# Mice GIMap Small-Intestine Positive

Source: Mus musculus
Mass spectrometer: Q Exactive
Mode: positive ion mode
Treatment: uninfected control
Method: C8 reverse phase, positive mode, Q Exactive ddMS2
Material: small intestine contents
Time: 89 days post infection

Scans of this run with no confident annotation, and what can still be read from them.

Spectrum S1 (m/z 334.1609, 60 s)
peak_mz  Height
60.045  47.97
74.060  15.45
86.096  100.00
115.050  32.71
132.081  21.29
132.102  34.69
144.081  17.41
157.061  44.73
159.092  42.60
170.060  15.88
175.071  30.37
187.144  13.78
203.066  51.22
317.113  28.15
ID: Tentatively Ser-Asp-Ile, CCC(C)C(NC(=O)C(CC(=O)O)NC(=O)C(N)CO)C(=O)O or a related isomer (C13H23N3O7, [M+H]+). Class: Polypeptides. Estimated probability 0.51.
Assigned peaks: 60.045: C2H6NO+; 74.060: C3H8NO+; 86.096: C5H12N+; 115.050: C4H7N2O2+; 132.081: C9H10N+; 132.102: C6H14NO2+; 144.081: C10H10N+; 157.061: C6H9N2O3+; 159.092: C10H11N2+; 170.060: C11H8NO+; 175.071: C6H11N2O4+; 187.144: C9H19N2O2+; 203.066: C7H11N2O5+
Ranked candidates for C13H23N3O7 [M+H]+: 28% Ser-Asp-Ile, CCC(C)C(NC(=O)C(CC(=O)O)NC(=O)C(N)CO)C(=O)O; 7% Ser-Asp-Leu, CC(C)CC(NC(=O)C(CC(=O)O)NC(=O)C(N)CO)C(=O)O; 65% not listed

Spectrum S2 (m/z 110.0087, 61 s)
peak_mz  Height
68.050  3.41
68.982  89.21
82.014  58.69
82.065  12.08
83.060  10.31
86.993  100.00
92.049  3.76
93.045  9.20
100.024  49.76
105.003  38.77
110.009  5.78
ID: Probably not a sample metabolite as such: magnesium adduct ion, MgC3H4NO2+. Estimated probability 0.80.

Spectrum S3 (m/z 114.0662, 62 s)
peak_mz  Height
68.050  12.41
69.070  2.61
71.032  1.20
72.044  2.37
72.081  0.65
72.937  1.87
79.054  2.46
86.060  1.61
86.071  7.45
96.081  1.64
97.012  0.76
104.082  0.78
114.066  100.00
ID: Composition C4H8N3O+; not identified further.

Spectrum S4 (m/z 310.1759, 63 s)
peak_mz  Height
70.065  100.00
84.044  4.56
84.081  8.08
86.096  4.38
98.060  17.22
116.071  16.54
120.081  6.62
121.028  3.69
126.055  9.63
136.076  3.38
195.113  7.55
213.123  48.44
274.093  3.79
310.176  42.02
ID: Likely Pro-Pro-Pro, O=C(O)C1CCCN1C(=O)C1CCCN1C(=O)C1CCCN1 or a close isomer (C15H23N3O4, [M+H]+). Estimated probability 0.78.
Assigned peaks: 70.065: C4H8N+; 84.044: C4H6NO+; 84.081: C5H10N+; 86.096: C5H12N+; 98.060: C5H8NO+; 116.071: C5H10NO2+; 120.081: C8H10N+; 126.055: C6H8NO2+; 195.113: C10H15N2O2+; 213.123: C10H17N2O3+ (loss of C5H7NO); 310.176: C15H24N3O4+ precursor
Ranked candidates for C15H23N3O4 [M+H]+: 78% Pro-Pro-Pro, O=C(O)C1CCCN1C(=O)C1CCCN1C(=O)C1CCCN1; 22% not listed

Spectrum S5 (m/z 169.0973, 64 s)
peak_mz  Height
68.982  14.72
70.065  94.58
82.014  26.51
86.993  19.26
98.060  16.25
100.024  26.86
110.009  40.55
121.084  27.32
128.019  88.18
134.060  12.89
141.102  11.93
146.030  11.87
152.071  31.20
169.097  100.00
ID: Composition C8H13N2O2+; not identified further. This scan alone may not settle the call.

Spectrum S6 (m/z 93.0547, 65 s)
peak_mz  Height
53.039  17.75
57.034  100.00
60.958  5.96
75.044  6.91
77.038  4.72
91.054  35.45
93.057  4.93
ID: Likely Glycerol, OCC(O)CO (C3H8O3, [M+H]+). Estimated probability 0.76.
Assigned peaks: 57.034: C3H5O+ (loss of 2 H2O); 75.044: C3H7O2+ (loss of H2O)
Ranked candidates for C3H8O3 [M+H]+: 76% Glycerol, OCC(O)CO; 24% not listed

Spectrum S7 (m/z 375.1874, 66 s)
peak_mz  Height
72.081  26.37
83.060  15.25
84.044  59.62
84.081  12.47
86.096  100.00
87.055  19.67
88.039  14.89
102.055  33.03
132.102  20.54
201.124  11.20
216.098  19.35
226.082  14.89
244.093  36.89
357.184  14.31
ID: Tentatively Asn-Glu-Ile, CCC(C)C(NC(=O)C(CCC(=O)O)NC(=O)C(N)CC(N)=O)C(=O)O or a related isomer (C15H26N4O7, [M+H]+). Estimated probability 0.52.
Assigned peaks: 72.081: C4H10N+; 83.060: C4H7N2+; 84.044: C4H6NO+; 84.081: C5H10N+; 86.096: C5H12N+; 87.055: C3H7N2O+; 88.039: C3H6NO2+; 102.055: C4H8NO2+; 132.102: C6H14NO2+; 201.124: C9H17N2O3+; 216.098: C8H14N3O4+; 226.082: C9H12N3O4+; 244.093: C9H14N3O5+
Ranked candidates for C15H26N4O7 [M+H]+: 34% Asn-Glu-Ile, CCC(C)C(NC(=O)C(CCC(=O)O)NC(=O)C(N)CC(N)=O)C(=O)O; 3% Asn-Glu-Leu, CC(C)CC(NC(=O)C(CCC(=O)O)NC(=O)C(N)CC(N)=O)C(=O)O; 63% not listed

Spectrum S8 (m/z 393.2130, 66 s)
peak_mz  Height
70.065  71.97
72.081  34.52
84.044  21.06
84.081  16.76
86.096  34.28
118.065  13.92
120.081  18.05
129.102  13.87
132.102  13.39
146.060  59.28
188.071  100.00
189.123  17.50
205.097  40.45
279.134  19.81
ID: Ion formula probably C19H29N4O5+. Estimated probability 0.59.
Assigned peaks: 70.065: C4H8N+; 72.081: C4H10N+; 84.044: C4H6NO+; 84.081: C5H10N+; 86.096: C5H12N+; 118.065: C8H8N+; 120.081: C8H10N+; 129.102: C6H13N2O+; 132.102: C6H14NO2+; 146.060: C9H8NO+; 188.071: C11H10NO2+; 189.123: C8H17N2O3+; 205.097: C11H13N2O2+; 279.134: C14H19N2O4+
